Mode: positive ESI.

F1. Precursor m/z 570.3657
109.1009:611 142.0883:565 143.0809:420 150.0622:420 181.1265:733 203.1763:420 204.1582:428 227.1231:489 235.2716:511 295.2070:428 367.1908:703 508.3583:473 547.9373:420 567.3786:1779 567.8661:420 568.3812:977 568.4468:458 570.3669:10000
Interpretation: Fragments with one fitting formula: 143.0809 C6H11N2O2+, 109.1009 C8H13+. No confident formula. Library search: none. Eluted at 6.6 min.

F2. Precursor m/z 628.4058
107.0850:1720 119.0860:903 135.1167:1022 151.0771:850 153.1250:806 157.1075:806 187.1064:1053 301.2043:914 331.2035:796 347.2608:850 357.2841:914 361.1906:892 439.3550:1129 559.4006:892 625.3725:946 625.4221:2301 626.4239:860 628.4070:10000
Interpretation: Fragments with one fitting formula: 135.1167 C10H15+, 119.0860 C9H11+, 107.0850 C8H11+. No confident formula. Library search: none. Eluted at 7.1 min.

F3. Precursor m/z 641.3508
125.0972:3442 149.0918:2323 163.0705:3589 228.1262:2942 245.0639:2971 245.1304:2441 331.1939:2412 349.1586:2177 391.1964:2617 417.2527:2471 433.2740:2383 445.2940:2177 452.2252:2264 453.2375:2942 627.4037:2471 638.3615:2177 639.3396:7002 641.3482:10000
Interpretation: Fragments with one fitting formula: 149.0918 C5H13N2O3+. No confident formula. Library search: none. Eluted at 4.9 min.

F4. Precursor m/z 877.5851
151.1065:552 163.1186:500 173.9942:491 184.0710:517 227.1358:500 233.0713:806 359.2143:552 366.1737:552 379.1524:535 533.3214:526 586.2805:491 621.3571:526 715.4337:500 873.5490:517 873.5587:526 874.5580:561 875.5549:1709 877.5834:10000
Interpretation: No confident formula. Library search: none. Eluted at 7.1 min.

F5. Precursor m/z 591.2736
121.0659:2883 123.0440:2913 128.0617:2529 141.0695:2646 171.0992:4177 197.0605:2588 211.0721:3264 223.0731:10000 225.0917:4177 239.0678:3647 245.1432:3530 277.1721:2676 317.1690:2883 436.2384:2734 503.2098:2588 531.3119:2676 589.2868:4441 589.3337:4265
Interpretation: Fragments with one fitting formula: 141.0695 C11H9+. No confident formula. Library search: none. Eluted at 4.7 min.

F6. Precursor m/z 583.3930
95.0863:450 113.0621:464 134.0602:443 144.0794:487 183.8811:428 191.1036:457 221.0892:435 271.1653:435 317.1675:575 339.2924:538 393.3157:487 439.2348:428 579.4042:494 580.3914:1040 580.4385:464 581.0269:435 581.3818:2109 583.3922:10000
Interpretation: Fragments with one fitting formula: 95.0863 C7H11+. No confident formula. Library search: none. Eluted at 6.8 min.

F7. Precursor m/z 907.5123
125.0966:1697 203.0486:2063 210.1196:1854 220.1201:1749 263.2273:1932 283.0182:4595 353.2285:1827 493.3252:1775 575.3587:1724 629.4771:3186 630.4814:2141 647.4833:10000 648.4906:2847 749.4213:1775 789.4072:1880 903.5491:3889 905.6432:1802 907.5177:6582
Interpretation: Fragments with one fitting formula: 125.0966 C8H13O+. No confident formula. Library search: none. Eluted at 6.6 min.

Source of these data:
Species named by the depositors: Homo sapiens
Mass spectrometer: maXis
Study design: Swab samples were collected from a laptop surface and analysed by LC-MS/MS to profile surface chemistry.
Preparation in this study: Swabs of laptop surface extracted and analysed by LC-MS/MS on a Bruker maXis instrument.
Material: laptop surface swab
Setting: laptop surface
Data set: laptop v3
